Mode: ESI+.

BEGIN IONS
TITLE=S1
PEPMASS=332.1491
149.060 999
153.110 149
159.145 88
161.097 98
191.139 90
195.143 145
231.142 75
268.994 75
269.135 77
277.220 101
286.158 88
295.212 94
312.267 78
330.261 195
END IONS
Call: Ion formula C18H22NO5+; adduct and structure open. A better scan would help confirm this. (p = 0.94). Retention time: 4.1 min.
Assigned peaks: m/z 161.097 C11H13O+ | m/z 149.060 C9H9O2+

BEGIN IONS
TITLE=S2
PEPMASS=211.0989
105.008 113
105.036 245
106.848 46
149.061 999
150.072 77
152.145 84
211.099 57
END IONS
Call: Ion C11H15O4+, likely [M+H]+ of C11H14O4; structure open. (p = 0.75). Retention time: 4.2 min.
Assigned peaks: m/z 211.099 C11H15O4+ (precursor) | m/z 149.061 C9H9O2+ (loss of C2H6O2)
Chance of each structure for C11H14O4 [M+H]+: 2-(2-Hydroxyethoxy)ethyl benzoate, O=C(OCCOCCO)c1ccccc1 22% | 2-(methoxymethoxy)ethyl benzoate, COCOCCOC(=O)c1ccccc1 5% | something else 73%

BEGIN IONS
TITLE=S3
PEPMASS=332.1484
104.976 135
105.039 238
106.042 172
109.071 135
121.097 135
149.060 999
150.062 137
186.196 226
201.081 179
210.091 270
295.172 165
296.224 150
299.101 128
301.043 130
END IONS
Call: Ion formula probably C18H22NO5+. Some main peaks are unassigned, so the spectrum may be mixed. Retention time: 4.2 min.

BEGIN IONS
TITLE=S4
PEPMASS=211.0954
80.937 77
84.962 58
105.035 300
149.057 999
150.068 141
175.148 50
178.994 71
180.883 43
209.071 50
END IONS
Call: Ion formula C11H15O4+; adduct and structure open. A better scan would help confirm this. Some main peaks are unassigned, so the spectrum may be mixed. Retention time: 4.2 min.

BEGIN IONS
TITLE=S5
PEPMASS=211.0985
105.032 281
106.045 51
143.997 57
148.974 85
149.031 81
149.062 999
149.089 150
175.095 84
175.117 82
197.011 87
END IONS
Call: Tentative formulas, best first: C8H19O4S+ 0.21. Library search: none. Retention time: 4.2 min.

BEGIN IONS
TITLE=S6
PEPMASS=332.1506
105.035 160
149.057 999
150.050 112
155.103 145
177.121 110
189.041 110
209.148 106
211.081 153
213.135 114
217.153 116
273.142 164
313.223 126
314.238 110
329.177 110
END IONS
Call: Ion formula C18H22NO5+; adduct and structure open. A better scan would help confirm this. Some main peaks are unassigned, so the spectrum may be mixed. Retention time: 4.3 min.

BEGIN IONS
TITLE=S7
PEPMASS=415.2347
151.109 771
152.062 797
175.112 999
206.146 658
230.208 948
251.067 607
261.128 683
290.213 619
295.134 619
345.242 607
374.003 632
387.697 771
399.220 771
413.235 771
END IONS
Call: Ion formula probably C21H35O8+. Possibly formed in the source. Some main peaks are unassigned, so the spectrum may be mixed. Retention time: 4.4 min.

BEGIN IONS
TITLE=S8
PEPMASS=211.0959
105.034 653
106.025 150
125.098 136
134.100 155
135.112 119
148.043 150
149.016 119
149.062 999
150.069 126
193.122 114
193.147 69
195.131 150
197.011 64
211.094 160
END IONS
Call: Ion formula probably C11H15O4+. Some main peaks are unassigned, so the spectrum may be mixed. Retention time: 4.4 min.

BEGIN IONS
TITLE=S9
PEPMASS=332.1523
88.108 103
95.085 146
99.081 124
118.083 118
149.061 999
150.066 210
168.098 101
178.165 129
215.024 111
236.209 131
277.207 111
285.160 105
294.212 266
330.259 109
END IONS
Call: Ion formula C18H22NO5+; adduct and structure open. A better scan would help confirm this. (p = 0.92). Retention time: 4.4 min.
Assigned peaks: m/z 149.061 C9H9O2+ | m/z 99.081 C6H11O+ | m/z 95.085 C7H11+
Chance of each structure for C18H18O5 [M+NH4]+: Diethylene glycol dibenzoate, O=C(OCCOCCOC(=O)c1ccccc1)c1ccccc1 30% | something else 70%

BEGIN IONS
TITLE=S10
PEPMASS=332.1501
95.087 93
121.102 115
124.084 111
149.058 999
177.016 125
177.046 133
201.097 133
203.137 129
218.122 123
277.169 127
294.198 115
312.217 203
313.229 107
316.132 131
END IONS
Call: Ion formula probably C18H22NO5+. A better scan would help confirm this. Retention time: 4.5 min.

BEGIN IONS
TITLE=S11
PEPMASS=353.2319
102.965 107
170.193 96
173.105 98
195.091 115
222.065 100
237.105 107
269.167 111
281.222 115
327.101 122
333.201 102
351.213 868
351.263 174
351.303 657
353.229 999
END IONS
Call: Ion formula probably C20H33O5+. A better scan would help confirm this. Retention time: 4.5 min.

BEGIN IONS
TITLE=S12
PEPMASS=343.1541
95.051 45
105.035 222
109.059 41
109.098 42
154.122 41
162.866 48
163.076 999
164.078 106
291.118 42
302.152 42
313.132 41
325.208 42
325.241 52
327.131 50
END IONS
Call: Likely Di(propylene glycol) dibenzoate, CC(COCC(C)OC(=O)c1ccccc1)OC(=O)c1ccccc1 (C20H22O5, [M+H]+). A better scan would help confirm this. (p = 0.72). Retention time: 4.5 min.
Assigned peaks: m/z 163.076 C10H11O2+ (piece *CC(C)OC(=O)c1ccccc1) | m/z 105.035 C7H5O+ benzoyl
Chance of each structure for C20H22O5 [M+H]+: Di(propylene glycol) dibenzoate, CC(COCC(C)OC(=O)c1ccccc1)OC(=O)c1ccccc1 72% | 2-(2-benzoyloxypropoxy)propyl benzoate, CC(COC(=O)c1ccccc1)OCC(C)OC(=O)c1ccccc1 5% | something else 23%

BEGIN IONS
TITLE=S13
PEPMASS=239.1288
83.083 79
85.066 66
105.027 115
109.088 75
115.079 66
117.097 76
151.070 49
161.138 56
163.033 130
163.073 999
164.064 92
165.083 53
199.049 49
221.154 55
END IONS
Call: Ion formula probably C13H19O4+. A better scan would help confirm this. Some main peaks are unassigned, so the spectrum may be mixed. Retention time: 4.5 min.

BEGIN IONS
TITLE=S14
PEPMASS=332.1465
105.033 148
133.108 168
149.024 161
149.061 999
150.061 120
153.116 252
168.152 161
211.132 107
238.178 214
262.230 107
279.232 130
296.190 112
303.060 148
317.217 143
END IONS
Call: Ion formula C18H22NO5+; adduct and structure open. A better scan would help confirm this. (p = 0.90). Retention time: 4.5 min.
Assigned peaks: m/z 211.132 C12H19O3+ | m/z 149.061 C9H9O2+ | m/z 149.024 C8H5O3+ | m/z 105.033 C7H5O+

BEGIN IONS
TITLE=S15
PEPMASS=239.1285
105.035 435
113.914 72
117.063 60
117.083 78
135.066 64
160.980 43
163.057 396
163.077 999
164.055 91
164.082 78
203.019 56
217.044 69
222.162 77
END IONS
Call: Ion formula C13H19O4+; adduct and structure open. A better scan would help confirm this. Some main peaks are unassigned, so the spectrum may be mixed. Retention time: 4.5 min.

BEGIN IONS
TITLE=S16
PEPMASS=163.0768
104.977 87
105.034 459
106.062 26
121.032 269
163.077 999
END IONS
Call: Ion C10H11O2+, likely [M+H]+ of C10H10O2; structure open. A better scan would help confirm this. (p = 0.81). Retention time: 4.6 min.
Assigned peaks: m/z 163.077 C10H11O2+ (precursor) | m/z 105.034 C7H5O+ (loss of C3H6O)
Chance of each structure for C10H10O2 [M+H]+: Benzoylacetone, CC(=O)CC(=O)c1ccccc1 31% | [6-(2-methoxyethenyl)cyclohexa-2,4-dien-1-ylidene]methanone, COC=CC1C=CC=CC1=C=O 12% | Allyl benzoate, C=CCOC(=O)c1ccccc1 7% | something else 50%

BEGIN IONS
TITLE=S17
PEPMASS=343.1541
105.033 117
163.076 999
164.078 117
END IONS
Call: [M+H]+ of C20H22O5; best candidate, uncertain: Di(propylene glycol) dibenzoate, CC(COCC(C)OC(=O)c1ccccc1)OC(=O)c1ccccc1. A better scan would help confirm this. (p = 0.50). Retention time: 4.6 min.
Assigned peaks: m/z 163.076 C10H11O2+ | m/z 105.033 C7H5O+
Chance of each structure for C20H22O5 [M+H]+: Di(propylene glycol) dibenzoate, CC(COCC(C)OC(=O)c1ccccc1)OC(=O)c1ccccc1 50% | 2-(2-benzoyloxypropoxy)propyl benzoate, CC(COC(=O)c1ccccc1)OCC(C)OC(=O)c1ccccc1 7% | 3-(3-benzoyloxypropoxy)propyl benzoate, O=C(OCCCOCCCOC(=O)c1ccccc1)c1ccccc1 5% | something else 38%

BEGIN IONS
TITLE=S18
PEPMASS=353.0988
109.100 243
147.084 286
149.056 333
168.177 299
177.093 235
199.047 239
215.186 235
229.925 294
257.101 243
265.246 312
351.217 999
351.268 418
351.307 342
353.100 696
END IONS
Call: Ion formula probably C18H18NaO6+. Another ion of the same compound would help confirm this. Some main peaks are unassigned, so the spectrum may be mixed. Retention time: 4.6 min.

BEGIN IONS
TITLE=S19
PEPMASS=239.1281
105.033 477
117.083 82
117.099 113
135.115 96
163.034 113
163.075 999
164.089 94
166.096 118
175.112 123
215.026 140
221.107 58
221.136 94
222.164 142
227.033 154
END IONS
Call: Ion C13H19O4+, likely [M+H]+ of C13H18O4; structure open. Likely class: Benzene and substituted derivatives. A better scan would help confirm this. (p = 0.88). Retention time: 4.7 min.
Assigned peaks: m/z 175.112 C12H15O+ (loss of CH2O2 + H2O) | m/z 163.075 C10H11O2+ (loss of C3H8O2) | m/z 135.115 C10H15+ | m/z 105.033 C7H5O+

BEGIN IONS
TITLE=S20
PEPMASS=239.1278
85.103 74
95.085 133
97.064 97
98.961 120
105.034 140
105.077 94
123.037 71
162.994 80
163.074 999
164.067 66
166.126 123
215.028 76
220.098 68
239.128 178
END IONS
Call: Ion C13H19O4+, likely [M+H]+ of C13H18O4; structure open. Likely class: Benzene and substituted derivatives. A better scan would help confirm this. (p = 0.89). Retention time: 4.7 min.
Assigned peaks: m/z 239.128 C13H19O4+ (precursor) | m/z 163.074 C10H11O2+ (loss of C3H8O2) | m/z 105.034 C7H5O+ | m/z 97.064 C6H9O+ | m/z 95.085 C7H11+

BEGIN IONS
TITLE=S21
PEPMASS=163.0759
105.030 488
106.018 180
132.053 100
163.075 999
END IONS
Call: Ion formula C10H11O2+; adduct and structure open. A better scan would help confirm this. Retention time: 4.7 min.

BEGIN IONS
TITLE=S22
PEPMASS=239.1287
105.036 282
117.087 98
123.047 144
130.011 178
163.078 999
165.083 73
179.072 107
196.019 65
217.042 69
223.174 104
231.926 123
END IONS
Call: Ion formula C13H19O4+; adduct and structure open. A better scan would help confirm this. Some main peaks are unassigned, so the spectrum may be mixed. Retention time: 4.7 min.

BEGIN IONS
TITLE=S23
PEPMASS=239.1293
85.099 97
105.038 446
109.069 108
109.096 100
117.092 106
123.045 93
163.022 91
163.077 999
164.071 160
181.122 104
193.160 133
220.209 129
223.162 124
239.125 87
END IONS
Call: Ion C13H19O4+, likely [M+H]+ of C13H18O4; structure open. Likely class: Benzene and substituted derivatives. A better scan would help confirm this. (p = 0.90). Retention time: 4.8 min.
Assigned peaks: m/z 239.125 C13H19O4+ (precursor) | m/z 181.122 C11H17O2+ (loss of C2H2O2) | m/z 163.077 C10H11O2+ (loss of C3H8O2) | m/z 123.045 C7H7O2+ | m/z 117.092 C6H13O2+

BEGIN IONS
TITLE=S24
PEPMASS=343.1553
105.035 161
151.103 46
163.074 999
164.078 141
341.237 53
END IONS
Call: [M+H]+ of C20H22O5; best candidate, uncertain: Di(propylene glycol) dibenzoate, CC(COCC(C)OC(=O)c1ccccc1)OC(=O)c1ccccc1. A better scan would help confirm this. (p = 0.59). Retention time: 4.8 min.
Assigned peaks: m/z 163.074 C10H11O2+ | m/z 105.035 C7H5O+
Chance of each structure for C20H22O5 [M+H]+: Di(propylene glycol) dibenzoate, CC(COCC(C)OC(=O)c1ccccc1)OC(=O)c1ccccc1 59% | 2-(2-benzoyloxypropoxy)propyl benzoate, CC(COC(=O)c1ccccc1)OCC(C)OC(=O)c1ccccc1 4% | something else 37%

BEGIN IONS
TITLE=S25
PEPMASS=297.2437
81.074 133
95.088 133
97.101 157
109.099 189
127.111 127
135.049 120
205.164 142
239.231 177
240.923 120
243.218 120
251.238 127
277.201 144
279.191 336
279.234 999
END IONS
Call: Ion formula probably C18H33O3+. Some main peaks are unassigned, so the spectrum may be mixed. Retention time: 4.8 min.

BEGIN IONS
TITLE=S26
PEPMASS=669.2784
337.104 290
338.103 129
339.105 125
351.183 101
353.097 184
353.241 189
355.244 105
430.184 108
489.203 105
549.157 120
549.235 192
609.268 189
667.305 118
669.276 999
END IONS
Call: Tentative formulas, best first: C36H40F3N2O7+ 0.86. Top candidate: [M+H]+ of C36H39F3N2O7. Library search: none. Retention time: 4.8 min.

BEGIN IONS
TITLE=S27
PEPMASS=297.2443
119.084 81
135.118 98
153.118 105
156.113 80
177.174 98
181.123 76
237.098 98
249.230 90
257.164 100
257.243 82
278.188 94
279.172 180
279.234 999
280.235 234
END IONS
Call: Ion C18H33O3+, likely [M+H]+ of C18H32O3; structure open. A better scan would help confirm this. (p = 0.83). Retention time: 4.8 min.
Assigned peaks: m/z 279.234 C18H31O2+ (loss of H2O) | m/z 181.123 C11H17O2+ | m/z 135.118 C10H15+ | m/z 119.084 C9H11+

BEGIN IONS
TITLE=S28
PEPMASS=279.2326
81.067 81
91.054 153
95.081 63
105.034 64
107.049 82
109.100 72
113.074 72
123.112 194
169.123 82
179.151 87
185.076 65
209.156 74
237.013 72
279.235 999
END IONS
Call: Ion formula C18H31O2+; adduct and structure open. A better scan would help confirm this. Retention time: 4.9 min.

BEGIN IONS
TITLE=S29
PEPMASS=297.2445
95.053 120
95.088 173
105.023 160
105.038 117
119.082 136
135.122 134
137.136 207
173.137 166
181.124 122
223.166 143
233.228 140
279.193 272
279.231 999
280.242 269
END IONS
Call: Ion formula probably C18H33O3+. Some main peaks are unassigned, so the spectrum may be mixed. Retention time: 4.9 min.

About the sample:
Species: Homo sapiens
Instrument: maXis
Sample metadata: material: skin swab; clinical group: deceased; extract: 80% methanol; method: reverse phase C18, positive ESI, maXis II; treatment: decomposition of donor body outdoors
Title: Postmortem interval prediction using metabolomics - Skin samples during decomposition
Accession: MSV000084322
